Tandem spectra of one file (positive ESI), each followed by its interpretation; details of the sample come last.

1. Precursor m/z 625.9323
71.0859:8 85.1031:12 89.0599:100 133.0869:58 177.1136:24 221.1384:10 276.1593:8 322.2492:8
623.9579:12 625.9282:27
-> No confident match or formula. Eluted at 11.7 min.

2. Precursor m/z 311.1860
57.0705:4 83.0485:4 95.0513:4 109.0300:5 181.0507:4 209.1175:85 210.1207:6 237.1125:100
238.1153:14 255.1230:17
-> C17H27O5+; most likely C17H26O5 as [M+H]+. No structure assigned. Estimated probability 0.82. Eluted at 8.6 min.

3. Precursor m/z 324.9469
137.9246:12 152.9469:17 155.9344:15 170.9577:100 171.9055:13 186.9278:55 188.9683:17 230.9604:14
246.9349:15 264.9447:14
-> Reads as inorganic or metal-containing ion. Estimated probability 0.80. Eluted at 3.8 min.

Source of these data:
Mass spectrometer: ESI-qQTOF Impact II
Sample metadata: run type: blank; method: positive mode UPLC-MS/MS
Project: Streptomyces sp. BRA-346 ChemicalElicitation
